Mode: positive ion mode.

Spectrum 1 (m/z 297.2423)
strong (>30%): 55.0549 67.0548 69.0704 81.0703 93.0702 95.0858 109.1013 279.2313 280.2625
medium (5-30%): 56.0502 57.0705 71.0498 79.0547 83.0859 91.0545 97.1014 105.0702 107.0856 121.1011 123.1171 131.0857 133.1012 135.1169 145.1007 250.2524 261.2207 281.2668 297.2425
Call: Composition C18H33O3+; not identified further. It comes off at 2.8 min.
Annotated peaks: 297.2425: C18H33O3+ precursor; 279.2313: C18H31O2+; 261.2207: C18H29O+; 145.1007: C11H13+; 135.1169: C10H15+; 133.1012: C10H13+; 131.0857: C10H11+; 123.1171: C9H15+; 121.1011: C9H13+; 109.1013: C8H13+; 107.0856: C8H11+; 105.0702: C8H9+; 97.1014: C7H13+; 95.0858: C7H11+; 93.0702: C7H9+; 91.0545: C7H7+; 83.0859: C6H11+; 81.0703: C6H9+; 79.0547: C6H7+; 71.0498: C4H7O+; 69.0704: C5H9+; 67.0548: C5H7+; 57.0705: C4H9+; 55.0549: C4H7+

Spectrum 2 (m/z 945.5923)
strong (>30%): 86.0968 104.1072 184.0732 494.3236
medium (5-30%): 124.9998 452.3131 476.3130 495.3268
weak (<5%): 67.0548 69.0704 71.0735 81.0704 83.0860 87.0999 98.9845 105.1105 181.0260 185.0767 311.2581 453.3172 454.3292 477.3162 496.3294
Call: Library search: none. No formula scored well. Fragments with one fitting formula: 104.1072 C5H14NO+, 86.0968 C5H12N+. It comes off at 2.9 min.

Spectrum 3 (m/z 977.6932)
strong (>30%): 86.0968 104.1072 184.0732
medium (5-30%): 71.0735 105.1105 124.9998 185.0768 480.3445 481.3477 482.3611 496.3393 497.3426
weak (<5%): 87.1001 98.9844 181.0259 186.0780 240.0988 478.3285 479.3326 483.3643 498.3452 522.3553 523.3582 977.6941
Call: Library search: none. No formula scored well. Fragments with one fitting formula: 104.1072 C5H14NO+, 86.0968 C5H12N+. It comes off at 3.0 min.

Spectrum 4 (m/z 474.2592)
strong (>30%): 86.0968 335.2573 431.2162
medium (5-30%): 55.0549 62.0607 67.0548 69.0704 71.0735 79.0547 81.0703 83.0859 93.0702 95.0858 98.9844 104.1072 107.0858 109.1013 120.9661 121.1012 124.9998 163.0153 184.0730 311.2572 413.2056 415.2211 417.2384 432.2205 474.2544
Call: Probably LPE 16:1, C21H42NO7P, as [M+Na]+. It comes off at 2.9 min.
Annotated peaks: 431.2162: C19H37NaO7P+; 417.2384: C19H39NaO6P+; 415.2211: C19H37NaO6P+; 413.2056: C19H35NaO6P+; 335.2573: C19H36NaO3+; 121.1012: C9H13+; 109.1013: C8H13+; 107.0858: C8H11+; 104.1072: C5H14NO+; 95.0858: C7H11+; 93.0702: C7H9+; 86.0968: C5H12N+; 83.0859: C6H11+; 81.0703: C6H9+; 79.0547: C6H7+; 69.0704: C5H9+; 67.0548: C5H7+; 62.0607: C2H8NO+; 55.0549: C4H7+

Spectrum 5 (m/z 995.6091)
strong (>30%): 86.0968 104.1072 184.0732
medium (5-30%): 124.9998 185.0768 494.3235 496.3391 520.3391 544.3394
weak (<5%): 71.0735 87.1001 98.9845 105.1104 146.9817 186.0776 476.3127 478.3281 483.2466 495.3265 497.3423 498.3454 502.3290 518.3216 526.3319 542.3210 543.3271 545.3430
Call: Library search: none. No formula scored well. Fragments with one fitting formula: 104.1072 C5H14NO+, 86.0968 C5H12N+. It comes off at 2.9 min.

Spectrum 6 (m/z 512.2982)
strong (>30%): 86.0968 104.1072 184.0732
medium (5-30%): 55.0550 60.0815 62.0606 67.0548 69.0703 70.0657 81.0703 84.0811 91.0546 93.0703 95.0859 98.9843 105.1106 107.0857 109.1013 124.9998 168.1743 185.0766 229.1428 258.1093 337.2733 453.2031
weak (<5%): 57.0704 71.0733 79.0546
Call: Ion formula probably C23H47NO9P+. Likely class: Glycerophospholipids. It comes off at 2.8 min.
Annotated peaks: 337.2733: C21H37O3+; 258.1093: C8H21NO6P+; 229.1428: C12H21O4+; 184.0732: C5H15NO4P+; 168.1743: C11H22N+; 124.9998: C2H6O4P+; 109.1013: C8H13+; 107.0857: C8H11+; 104.1072: C5H14NO+; 98.9843: H4O4P+; 95.0859: C7H11+; 93.0703: C7H9+; 91.0546: C7H7+; 86.0968: C5H12N+; 84.0811: C5H10N+; 81.0703: C6H9+; 79.0546: C6H7+; 70.0657: C4H8N+; 69.0703: C5H9+; 67.0548: C5H7+; 62.0606: C2H8NO+; 60.0815: C3H10N+; 57.0704: C4H9+; 55.0550: C4H7+

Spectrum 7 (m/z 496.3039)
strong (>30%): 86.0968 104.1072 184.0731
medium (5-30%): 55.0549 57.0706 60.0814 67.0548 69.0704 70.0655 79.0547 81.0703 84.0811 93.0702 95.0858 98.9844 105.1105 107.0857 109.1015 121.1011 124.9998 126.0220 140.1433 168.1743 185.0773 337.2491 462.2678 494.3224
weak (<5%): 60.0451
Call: A weak lead: LPC 15:1;O, C23H46NO8P, [M+H]+. It comes off at 2.8 min.
Annotated peaks: 184.0731: C5H15NO4P+; 168.1743: C11H22N+; 140.1433: C9H18N+; 124.9998: C2H6O4P+; 121.1011: C9H13+; 109.1015: C8H13+; 107.0857: C8H11+; 104.1072: C5H14NO+; 98.9844: H4O4P+; 95.0858: C7H11+; 93.0702: C7H9+; 86.0968: C5H12N+; 84.0811: C5H10N+; 81.0703: C6H9+; 79.0547: C6H7+; 70.0655: C4H8N+; 69.0704: C5H9+; 67.0548: C5H7+; 60.0814: C3H10N+; 60.0451: C2H6NO+; 57.0706: C4H9+; 55.0549: C4H7+

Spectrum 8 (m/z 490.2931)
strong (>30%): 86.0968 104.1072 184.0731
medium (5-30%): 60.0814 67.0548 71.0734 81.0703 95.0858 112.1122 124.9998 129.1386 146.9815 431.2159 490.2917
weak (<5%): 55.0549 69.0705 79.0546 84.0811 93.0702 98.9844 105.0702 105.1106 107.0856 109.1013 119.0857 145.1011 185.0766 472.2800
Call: Probably LPC 16:3, C24H44NO7P, as [M+H]+. It comes off at 2.8 min.
Annotated peaks: 490.2917: C24H45NO7P+ precursor; 184.0731: C5H15NO4P+; 124.9998: C2H6O4P+; 119.0857: C9H11+; 112.1122: C7H14N+; 109.1013: C8H13+; 107.0856: C8H11+; 104.1072: C5H14NO+; 95.0858: C7H11+; 93.0702: C7H9+; 86.0968: C5H12N+; 84.0811: C5H10N+; 81.0703: C6H9+; 79.0546: C6H7+; 67.0548: C5H7+; 60.0814: C3H10N+

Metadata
Organism or sample type: Mus musculus
Mass spectrometer: Q Exactive Plus
Preparation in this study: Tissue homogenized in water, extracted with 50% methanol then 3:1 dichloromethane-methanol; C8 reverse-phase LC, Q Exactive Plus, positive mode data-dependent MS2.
This injection: treatment: carnitine; time: 10 days of treatment; intestine segment position: C; material: large intestine tissue; health: acute Chagas disease (T. cruzi infected)
Dataset: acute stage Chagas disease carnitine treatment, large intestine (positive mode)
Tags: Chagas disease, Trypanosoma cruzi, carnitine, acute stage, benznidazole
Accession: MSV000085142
